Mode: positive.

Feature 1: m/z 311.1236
**intermediate, 5-25%** 276.087 [C14H14NO5+ (loss of H2O + NH3)] 275.138 275.102 249.125 [C13H17N2O3+ (loss of CH2O3)] 248.092 [C13H14NO4+ (loss of CH5NO2)] 247.107 208.097 [C11H14NO3+ (loss of C3H5NO3)] 124.076 [C7H10NO+ (loss of C7H9NO5)]
**dominant, 25-100%** 311.124 [precursor] 294.098 [C14H16NO6+ (loss of NH3)] 293.150 293.113 [C14H17N2O5+ (loss of H2O)] 265.118 123.081
-> Likely formula C14H18N2O6 ([M+H]+, ion C14H19N2O6+). Estimated probability 0.85. Elutes at 2.4 min.

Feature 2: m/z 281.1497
**minor, 0-5%** 264.122 264.088 237.124 [C12H17N2O3+ (loss of C2H4O)] 235.110 219.114 [C12H15N2O2+ (loss of C2H6O2)] 207.114 [C11H15N2O2+ (loss of C3H6O2)] 124.076 [C7H10NO+ (loss of C7H11NO3)] 122.072
**intermediate, 5-25%** 263.139 [C14H19N2O3+ (loss of H2O)] 263.103 245.129 [C14H17N2O2+ (loss of 2 H2O)] 221.093 [C11H13N2O3+ (loss of C3H8O)] 123.080
**dominant, 25-100%** 281.151 [precursor]
-> The ion is C14H21N2O4+. A better scan would help confirm this. Estimated probability 0.98. Elutes at 2.0 min.

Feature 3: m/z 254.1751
**minor, 0-5%** 237.125 236.129 236.091 218.154 [C14H20NO+ (loss of 2 H2O)] 208.132 208.097 194.117 [C11H16NO2+ (loss of C3H8O)] 192.175 [C13H22N+ (loss of CH2O3)] 190.086 123.105 122.097 [C8H12N+ (loss of C6H12O3)]
**intermediate, 5-25%** 236.165 [C14H22NO2+ (loss of H2O)] 168.138 [C10H18NO+ (loss of C4H6O2)]
**dominant, 25-100%** 254.175 [precursor]
-> Best ion formula, uncertain: C14H24NO3+. Estimated probability 0.89. Elutes at 2.3 min.

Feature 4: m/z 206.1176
**intermediate, 5-25%** 189.076 188.106 171.102 171.065 161.081 143.070 135.081 [C9H11O+ (loss of C3H5NO)] 125.060 [C7H9O2+ (loss of C5H7N)] 111.081 [C7H11O+ (loss of C5H5NO)] 111.044 [C6H7O2+ (loss of C6H9N)] 107.086 [C8H11+ (loss of C4H5NO2)] 103.040
**dominant, 25-100%** 206.118 [precursor] 153.091 [C9H13O2+ (loss of C3H3N)]
-> Best ion formula, uncertain: C12H16NO2+. Estimated probability 0.79. Elutes at 2.1 min.

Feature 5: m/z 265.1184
**minor, 0-5%** 248.091 237.124 [C12H17N2O3+ (loss of CO)] 221.128 220.097 [C12H14NO3+ (loss of CH3NO)] 219.149 219.116 203.119 [C12H15N2O+ (loss of CH2O3)] 201.103 [C12H13N2O+ (loss of CH2O2 + H2O)] 174.079 170.090
**intermediate, 5-25%** 247.145 229.098 [C13H13N2O2+ (loss of 2 H2O)]
**dominant, 25-100%** 265.120 [precursor] 247.108 [C13H15N2O3+ (loss of H2O)]
-> Best ion formula, uncertain: C13H17N2O4+. Estimated probability 0.75. Elutes at 1.8 min.

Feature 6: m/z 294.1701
**minor, 0-5%** 277.119 276.161 [C16H22NO3+ (loss of H2O)] 276.125 276.089 249.124 248.092 234.149 [C14H20NO2+ (loss of C2H4O2)] 230.082 221.117 [C13H17O3+ (loss of C3H7NO)] 162.091 [C10H12NO+ (loss of C6H12O3)] 161.096 [C11H13O+ (loss of C5H11NO3)] 111.044 [C6H7O2+ (loss of C10H17NO2)] 97.065 [C6H9O+ (loss of C10H15NO3)]
**dominant, 25-100%** 294.171 [precursor]
-> Best ion formula, uncertain: C16H24NO4+. Estimated probability 0.89. Elutes at 2.0 min.

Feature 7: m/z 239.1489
**intermediate, 5-25%** 221.129 221.096 203.119 165.103
**dominant, 25-100%** 133.086 89.060 [C4H9O2+ (piece *CCOCCO)]
-> Likely pentaethylene glycol, OCCOCCOCCOCCOCCO (C10H22O6, [M+H]+). Class: Organooxygen compounds. Estimated probability 0.73. Elutes at 2.3 min.
Candidates for C10H22O6 [M+H]+, with the chance of each: pentaethylene glycol, OCCOCCOCCOCCOCCO (73%) | not listed (27%)

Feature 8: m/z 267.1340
**minor, 0-5%** 203.120 150.078
**intermediate, 5-25%** 250.106 249.087 231.114 [C13H15N2O2+ (loss of 2 H2O)] 221.131 207.078 189.104 [C11H13N2O+ (loss of C2H6O3)] 179.106 [C11H15O2+ (loss of C2H4N2O2)] 145.086 [C7H13O3+ (loss of C6H6N2O)] 113.060 [C6H9O2+ (loss of C7H10N2O2)] 85.065 [C5H9O+ (loss of C8H10N2O3)]
**dominant, 25-100%** 267.135 [precursor] 249.124 [C13H17N2O3+ (loss of H2O)]
-> Best ion formula, uncertain: C13H19N2O4+. Estimated probability 0.84. Elutes at 2.3 min.

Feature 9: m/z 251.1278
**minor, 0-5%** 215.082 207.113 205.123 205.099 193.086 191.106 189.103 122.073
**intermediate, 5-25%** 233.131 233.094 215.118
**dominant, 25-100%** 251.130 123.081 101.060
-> By mass alone: 101.060 C5H9O2+. Elutes at 1.7 min.

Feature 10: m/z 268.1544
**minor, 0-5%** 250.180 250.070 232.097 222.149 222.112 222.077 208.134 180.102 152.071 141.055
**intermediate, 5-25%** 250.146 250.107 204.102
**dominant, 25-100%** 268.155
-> The ion is C14H22NO4+. Elutes at 2.1 min.

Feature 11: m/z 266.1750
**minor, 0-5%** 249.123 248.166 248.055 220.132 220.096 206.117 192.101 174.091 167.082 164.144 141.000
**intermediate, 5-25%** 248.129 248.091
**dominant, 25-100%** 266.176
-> The ion is C15H24NO3+. Elutes at 2.0 min.

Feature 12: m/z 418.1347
**dominant, 25-100%** 383.135 383.093 365.126 365.083 355.102 347.113 347.075 337.129 337.092 [C16H17O8+ (loss of CH7NO3)] 319.118 319.081 [C16H15O7+ (loss of CH9NO4)] 301.108 301.071 [C16H13O6+ (loss of CH11NO5)] 291.087 [C15H15O6+ (loss of C2H9NO5)]
-> Best ion formula, uncertain: C17H24NO11+. Estimated probability 0.85. Elutes at 2.2 min.

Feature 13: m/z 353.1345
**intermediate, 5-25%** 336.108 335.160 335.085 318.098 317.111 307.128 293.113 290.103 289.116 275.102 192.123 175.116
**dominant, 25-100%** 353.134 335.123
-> Best ion formula, uncertain: C16H21N2O7+. A better scan would help confirm this. Elutes at 2.0 min.

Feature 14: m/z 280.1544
**minor, 0-5%** 263.103 262.182 262.148 262.073 248.092 234.149 [C14H20NO2+ (loss of CH2O2)] 234.113 [C13H16NO3+ (loss of C2H6O)] 216.103 [C13H14NO2+ (loss of C2H8O2)] 163.086 127.039 [C6H7O3+ (loss of C9H15NO)] 120.081 [C8H10N+ (loss of C7H12O4)] 99.045 [C5H7O2+ (loss of C10H15NO2)]
**intermediate, 5-25%** 262.104
**dominant, 25-100%** 280.155 [precursor]
-> Best ion formula, uncertain: C15H22NO4+. Estimated probability 0.87. Elutes at 1.8 min.

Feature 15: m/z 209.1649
**intermediate, 5-25%** 168.066 163.076 149.060 135.081 [C9H11O+ (loss of C3H10N2)] 123.081 121.065 [C8H9O+ (loss of C4H12N2)] 107.086 [C8H11+ (loss of C4H10N2O)] 89.060 79.055 [C6H7+ (loss of C6H14N2O)]
**dominant, 25-100%** 209.165 [precursor] 191.118 149.096 [C10H13O+ (loss of C2H8N2)] 113.108 [C6H13N2+ (loss of C6H8O)] 96.081 [C6H10N+ (loss of C6H11NO)]
-> Best ion formula, uncertain: C12H21N2O+. A better scan would help confirm this. Estimated probability 0.87. Elutes at 2.4 min.

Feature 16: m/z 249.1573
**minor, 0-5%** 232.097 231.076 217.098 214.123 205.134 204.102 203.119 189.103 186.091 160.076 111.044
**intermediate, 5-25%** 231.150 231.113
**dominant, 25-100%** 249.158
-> The ion is C12H22N2NaO2+. This ion alone may not settle the call. Elutes at 2.4 min.

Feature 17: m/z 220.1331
**minor, 0-5%** 203.092 202.123 [C13H16NO+ (loss of H2O)] 170.081 128.071 [C6H10NO2+ (loss of C7H8)] 85.029 [C4H5O2+ (loss of C9H13N)]
**intermediate, 5-25%** 185.081 167.070 136.062 123.081 121.065 [C8H9O+ (loss of C5H9NO)] 115.076 [C6H11O2+ (loss of C7H7N)] 103.039 97.065 [C6H9O+ (loss of C7H9NO)]
**dominant, 25-100%** 220.134 [precursor]
-> Best ion formula, uncertain: C13H18NO2+. Estimated probability 0.89. Elutes at 1.6 min.

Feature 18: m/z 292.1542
**minor, 0-5%** 257.102 193.086 [C11H13O3+ (loss of C5H9NO)] 189.076 139.039 [C7H7O3+ (loss of C9H15NO)] 111.045 [C6H7O2+ (loss of C10H15NO2)] 99.045 [C5H7O2+ (loss of C11H15NO2)] 95.050 [C6H7O+ (loss of C10H15NO3)]
**intermediate, 5-25%** 274.145 [C16H20NO3+ (loss of H2O)] 274.110 239.091 211.097 [C11H15O4+ (loss of C5H7N)] 153.055 [C8H9O3+ (loss of C8H13NO)] 109.065 [C7H9O+ (loss of C9H13NO3)]
**dominant, 25-100%** 292.156 [precursor]
-> Likely formula C16H21NO4 ([M+H]+, ion C16H22NO4+). Estimated probability 0.78. Elutes at 2.1 min.

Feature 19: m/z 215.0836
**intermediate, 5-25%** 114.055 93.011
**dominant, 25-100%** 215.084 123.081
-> By mass alone: 114.055 C5H8NO2+. Elutes at 1.6 min.

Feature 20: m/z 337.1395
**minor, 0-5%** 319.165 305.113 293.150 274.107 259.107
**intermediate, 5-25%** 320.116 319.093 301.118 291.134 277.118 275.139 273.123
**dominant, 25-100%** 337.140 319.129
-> Likely formula C16H20N2O6 ([M+H]+, ion C16H21N2O6+). Elutes at 2.3 min.

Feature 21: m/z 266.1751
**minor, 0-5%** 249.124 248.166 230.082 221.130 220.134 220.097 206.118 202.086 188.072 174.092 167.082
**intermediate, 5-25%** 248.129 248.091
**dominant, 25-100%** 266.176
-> The ion is C15H24NO3+. A better scan would help confirm this. Elutes at 1.7 min.

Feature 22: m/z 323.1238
**intermediate, 5-25%** 306.099 [C15H16NO6+ (loss of NH3)] 305.150 305.076 287.103 [C15H15N2O4+ (loss of 2 H2O)] 277.118 263.103 [C13H15N2O4+ (loss of C2H4O2)] 261.150 261.124 [C14H17N2O3+ (loss of CH2O3)] 259.106 [C11H17NO6+•] 243.141 233.129 [C13H17N2O2+ (loss of C2H2O4)] 158.082 [C7H12NO3+ (loss of C8H7NO3)]
**dominant, 25-100%** 323.124 [precursor] 305.113 [C15H17N2O5+ (loss of H2O)]
-> Best ion formula, uncertain: C15H19N2O6+. Estimated probability 0.88. Elutes at 1.8 min.

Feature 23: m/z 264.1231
**minor, 0-5%** 247.096 [C14H15O4+ (loss of NH3)] 229.107 220.133 [C13H18NO2+ (loss of CO2)] 211.097 [C11H15O4+ (loss of C3H3N)] 196.097 [C10H14NO3+ (loss of C4H4O)] 165.091 [C10H13O2+ (loss of C4H5NO2)] 138.055 [C7H8NO2+ (loss of C7H10O2)] 127.076 [C7H11O2+ (loss of C7H7NO2)] 123.081 109.065 [C7H9O+ (loss of C7H9NO3)]
**intermediate, 5-25%** 246.112 218.117 169.086 [C9H13O3+ (loss of C5H5NO)]
**dominant, 25-100%** 264.124 [precursor]
-> The ion is C14H18NO4+. Estimated probability 0.98. Elutes at 1.6 min.

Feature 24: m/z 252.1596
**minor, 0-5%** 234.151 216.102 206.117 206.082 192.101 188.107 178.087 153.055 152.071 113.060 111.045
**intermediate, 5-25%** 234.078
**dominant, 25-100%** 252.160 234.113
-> Best ion formula, uncertain: C14H22NO3+. Elutes at 1.8 min.

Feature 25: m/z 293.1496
**minor, 0-5%** 276.124 [C15H18NO4+ (loss of NH3)] 261.123 [C14H17N2O3+ (loss of CH4O)] 249.124 [C13H17N2O3+ (loss of C2H4O)] 247.147 247.110 231.114 [C13H15N2O2+ (loss of C2H6O2)] 230.118 [C14H16NO2+ (loss of CH5NO2)] 136.076 [C8H10NO+ (loss of C7H11NO3)] 123.081 111.045 [C6H7O2+ (loss of C9H14N2O2)] 99.044 [C5H7O2+ (loss of C10H14N2O2)]
**intermediate, 5-25%** 275.140 [C15H19N2O3+ (loss of H2O)] 275.103
**dominant, 25-100%** 293.151 [precursor]
-> Likely formula C15H20N2O4 ([M+H]+, ion C15H21N2O4+). Estimated probability 0.71. Elutes at 2.0 min.

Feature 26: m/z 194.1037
**minor, 0-5%** 179.080 [C7H9N5O+•] 176.071 [C8H8N4O+•] 176.034 166.086 [C7H10N4O+•] 163.062 [C7H7N4O+ (loss of CH5N)] 162.092 148.112 148.076 142.061 134.097 94.041 [C4H4N3+ (loss of C4H8N2O)]
**intermediate, 5-25%** 176.107 124.051 [C5H6N3O+ (loss of C3H6N2)]
**dominant, 25-100%** 194.103 [precursor]
-> Likely formula C8H11N5O ([M+H]+, ion C8H12N5O+). Estimated probability 0.71. Elutes at 2.3 min.

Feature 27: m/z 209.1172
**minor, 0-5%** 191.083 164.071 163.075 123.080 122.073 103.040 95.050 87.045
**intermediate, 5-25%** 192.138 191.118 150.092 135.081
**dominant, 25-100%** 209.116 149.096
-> Candidate ion formulas, none certain: C12H17O3+ (score 0.89, explains 69%). Assuming C12H17O3+: fragments: 163.075 C10H11O2+, 149.096 C10H13O+, 135.081 C9H11O+, 103.040 C4H7O3+, 95.050 C6H7O+, 87.045 C4H7O2+. Precursor loses C2H4O2 to 149.096. Elutes at 1.7 min.

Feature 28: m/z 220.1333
**minor, 0-5%** 203.092 202.123 [C13H16NO+ (loss of H2O)] 149.060 [C9H9O2+ (loss of C4H9N)] 136.062 123.081 99.044 [C5H7O2+ (loss of C8H11N)]
**intermediate, 5-25%** 185.081 167.070 157.086 139.075 121.065 [C8H9O+ (loss of C5H9NO)] 115.076 [C6H11O2+ (loss of C7H7N)] 97.065 [C6H9O+ (loss of C7H9NO)]
**dominant, 25-100%** 220.133 [precursor]
-> The ion is C13H18NO2+. Estimated probability 0.96. Elutes at 2.1 min.

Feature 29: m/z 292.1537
**minor, 0-5%** 275.107 274.146 274.109 257.102 257.066 239.092 239.055 211.096 [C11H15O4+ (loss of C5H7N)] 211.060 193.087 [C11H13O3+ (loss of C5H9NO)] 153.055 [C8H9O3+ (loss of C8H13NO)] 111.045 [C6H7O2+ (loss of C10H15NO2)] 109.065 [C7H9O+ (loss of C9H13NO3)]
**dominant, 25-100%** 292.155 [precursor]
-> Best ion formula, uncertain: C16H22NO4+. A better scan would help confirm this. Estimated probability 0.85. Elutes at 1.6 min.

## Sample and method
Source given for the study: environmental samples
Acquired on: Q Exactive
Extract: solid-phase extraction, PPL cartridge
Setting: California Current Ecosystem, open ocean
Material: seawater dissolved organic matter
Project: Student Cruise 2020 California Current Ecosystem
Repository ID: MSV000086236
